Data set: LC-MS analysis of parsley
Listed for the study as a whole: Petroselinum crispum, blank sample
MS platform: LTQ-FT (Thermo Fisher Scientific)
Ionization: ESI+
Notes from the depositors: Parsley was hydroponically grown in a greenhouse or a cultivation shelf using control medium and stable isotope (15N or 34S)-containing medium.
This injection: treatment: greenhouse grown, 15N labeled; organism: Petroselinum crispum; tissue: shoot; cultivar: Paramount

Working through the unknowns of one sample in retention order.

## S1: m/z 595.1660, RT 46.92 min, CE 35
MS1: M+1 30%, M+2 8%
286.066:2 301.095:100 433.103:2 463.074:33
Tentative composition C27H31O15+. This scan alone may not settle the call.

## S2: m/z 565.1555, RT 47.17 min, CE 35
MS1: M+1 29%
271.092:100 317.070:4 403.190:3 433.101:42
Tentative composition C26H29O14+. This scan alone may not settle the call. Some main peaks are unassigned, so the spectrum may be mixed.

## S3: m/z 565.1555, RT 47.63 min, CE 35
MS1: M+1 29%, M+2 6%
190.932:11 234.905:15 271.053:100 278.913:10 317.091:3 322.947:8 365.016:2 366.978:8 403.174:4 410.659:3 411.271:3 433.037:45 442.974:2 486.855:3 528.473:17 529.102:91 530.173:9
Tentative composition C26H29O14+. This scan alone may not settle the call.

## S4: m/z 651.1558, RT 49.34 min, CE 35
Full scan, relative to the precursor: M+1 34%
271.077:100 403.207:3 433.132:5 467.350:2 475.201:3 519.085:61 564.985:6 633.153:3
Tentative formulas, best first: C21H37N2O17P2+, score 0.33.

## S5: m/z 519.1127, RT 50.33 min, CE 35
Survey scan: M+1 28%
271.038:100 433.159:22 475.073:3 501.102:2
Composition C24H23O13+; not identified further. This scan alone may not settle the call.

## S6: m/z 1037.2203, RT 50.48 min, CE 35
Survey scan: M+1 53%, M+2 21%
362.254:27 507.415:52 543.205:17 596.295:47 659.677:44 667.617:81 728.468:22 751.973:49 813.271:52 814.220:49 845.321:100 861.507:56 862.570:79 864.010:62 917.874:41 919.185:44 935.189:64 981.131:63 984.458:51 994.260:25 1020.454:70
Composition C48H45O26+; not identified further. This ion alone may not settle the call. Some main peaks are unassigned, so the spectrum may be mixed.

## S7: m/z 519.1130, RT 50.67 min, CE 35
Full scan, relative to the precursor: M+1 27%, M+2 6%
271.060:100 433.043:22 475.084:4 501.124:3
Tentative composition C24H23O13+.
Chance of each structure: Pelargonidin 3-O-(6-O-malonyl-glucoside), O=C(O)CC(=O)OCC1OC(Oc2cc3c(O)cc(O)cc3[o+]c2-c2ccc(O)cc2)C(O)C(O)C1O as [M]+, p=0.18; Malonylgenistin, O=C(O)CC(=O)OCC1OC(Oc2cc(O)c3c(=O)c(-c4ccc(O)cc4)coc3c2)C(O)C(O)C1O as [M+H]+, p=0.11; O=C(O)CC(=O)OCC1OC(Oc2cc(O)c3c(=O)cc(-c4ccc(O)cc4)oc3c2)C(O)C(O)C1O as [M+H]+, p=0.03; other, p=0.68
Peak assignments: 271.060 = C15H11O5+

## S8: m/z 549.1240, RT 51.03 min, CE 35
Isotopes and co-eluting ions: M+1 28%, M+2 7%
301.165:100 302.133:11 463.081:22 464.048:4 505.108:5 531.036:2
Tentative composition C25H25O14+. This scan alone may not settle the call.

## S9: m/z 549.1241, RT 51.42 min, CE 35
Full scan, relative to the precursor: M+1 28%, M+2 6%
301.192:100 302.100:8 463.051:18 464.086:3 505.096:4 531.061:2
Tentative formulas, best first: C17H31N2O14P2+, score 0.25.

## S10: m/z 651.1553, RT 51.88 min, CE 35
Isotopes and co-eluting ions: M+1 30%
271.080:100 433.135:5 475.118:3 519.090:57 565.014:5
Composition C29H31O17+; not identified further. This scan alone may not settle the call.
Peak assignments: 433.135 = C18H25O12+; 271.080 = C12H15O7+

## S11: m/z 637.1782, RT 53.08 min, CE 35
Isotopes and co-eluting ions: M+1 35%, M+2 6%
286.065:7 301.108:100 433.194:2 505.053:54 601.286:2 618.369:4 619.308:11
Composition C29H33O16+; not identified further. This scan alone may not settle the call.
Chance of each structure for C29H32O16 [M+H]+: COc1cc(-c2cc(=O)c3c(O)cc(OC4OC(COC(C)=O)C(O)C(O)C4OC4OCC(O)(CO)C4O)cc3o2)ccc1O, p=0.13; COc1ccc(-c2cc(=O)c3c(O)cc(OC4OC(COC(C)=O)C(O)C(O)C4OC4OCC(O)(CO)C4O)cc3o2)cc1O, p=0.11; COc1ccc(-c2cc(=O)c3c(OC4OCC(O)(CO)C4O)cc(OC4OC(COC(C)=O)C(O)C(O)C4O)cc3o2)cc1O, p=0.05; other, p=0.71
Peak assignments: 301.108 = C17H17O5+

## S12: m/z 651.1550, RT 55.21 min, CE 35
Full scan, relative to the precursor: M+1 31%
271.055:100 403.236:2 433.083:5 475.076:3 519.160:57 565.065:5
Tentative composition C29H31O17+.
Chance of each structure: Malonylapiin, O=C(O)CC(=O)OCC1OC(Oc2cc(O)c3c(=O)cc(-c4ccc(O)cc4)oc3c2)C(OC2OCC(O)(CO)C2O)C(O)C1O as [M+H]+, p=0.10; Apigenin 7-O-(6''-malonyl-apiosyl-glucoside), O=C(O)CC(=O)OCC1OC(OCC2OC(Oc3cc(O)c4c(=O)cc(-c5ccc(O)cc5)oc4c3)C(O)C(O)C2O)C(O)C1O as [M+H]+, p=0.04; O=C(O)CC(=O)OCC1OC(Oc2cc3c(O)cc(O)cc3[o+]c2-c2ccc(O)cc2)C(OC2OCC(O)C(O)C2O)C(O)C1O as [M]+, p=0.03; other, p=0.83
Peak assignments: 433.083 = C13H21O16+

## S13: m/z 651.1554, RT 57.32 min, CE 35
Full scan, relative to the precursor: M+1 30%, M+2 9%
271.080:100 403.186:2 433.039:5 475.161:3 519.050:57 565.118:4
Tentative formulas, best first: C21H37N2O17P2+, score 0.31.

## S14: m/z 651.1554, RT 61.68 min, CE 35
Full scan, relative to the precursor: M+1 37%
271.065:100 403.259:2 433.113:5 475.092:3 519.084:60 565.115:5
Composition C29H31O17+; not identified further. This scan alone may not settle the call.
Peak assignments: 433.113 = C21H21O10+; 271.065 = C8H15O10+

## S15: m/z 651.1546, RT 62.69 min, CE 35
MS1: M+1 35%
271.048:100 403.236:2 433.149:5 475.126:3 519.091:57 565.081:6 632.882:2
Tentative formulas, best first: C23H32N4O16P+, score 0.11.

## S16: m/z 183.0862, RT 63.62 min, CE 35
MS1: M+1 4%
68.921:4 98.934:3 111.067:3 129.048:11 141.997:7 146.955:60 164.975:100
Tentative composition C6H15O6+. Some main peaks are unassigned, so the spectrum may be mixed.
